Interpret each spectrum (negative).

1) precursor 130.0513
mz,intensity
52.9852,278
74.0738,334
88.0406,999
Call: The ion is C5H8NO3-. This scan alone may not settle the call. The spectrum may be mixed. Elutes at 329 s. Energy setting: 40.

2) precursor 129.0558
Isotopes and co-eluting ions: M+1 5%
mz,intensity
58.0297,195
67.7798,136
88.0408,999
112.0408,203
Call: Tentative composition C6H9O3-. This scan alone may not settle the call. Much of the strong signal is not assigned to this ion. Elutes at 340 s. Energy setting: 40.

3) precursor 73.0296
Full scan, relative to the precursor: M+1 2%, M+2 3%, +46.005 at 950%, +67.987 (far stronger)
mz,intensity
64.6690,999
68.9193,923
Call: The ion is C3H5O2-. Possibly formed in the source. Much of the strong signal is not assigned to this ion. Elutes at 792 s. Energy setting: 40.

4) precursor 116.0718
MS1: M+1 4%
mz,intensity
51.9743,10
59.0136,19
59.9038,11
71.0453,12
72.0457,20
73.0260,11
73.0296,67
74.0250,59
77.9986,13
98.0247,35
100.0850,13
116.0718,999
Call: The ion is C5H10NO2-. Likely class: Carboxylic acids and derivatives. This scan alone may not settle the call. Elutes at 851 s. Energy setting: 40.

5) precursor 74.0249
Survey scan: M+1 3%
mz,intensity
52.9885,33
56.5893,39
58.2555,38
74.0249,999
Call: The ion is C2H4NO2-. Possibly formed in the source. Elutes at 900 s. Energy setting: 40.

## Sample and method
Organism: Mus musculus
Mass spectrometer: Thermo Q Exactive Orbitrap
Sample metadata: genotype: control (Arg1fl/fl); material: tumor interstitial fluid (pancreatic ductal adenocarcinoma); chromatography: HILIC; XBridge Amide (100 x 4.6mm,3.5um)
Title: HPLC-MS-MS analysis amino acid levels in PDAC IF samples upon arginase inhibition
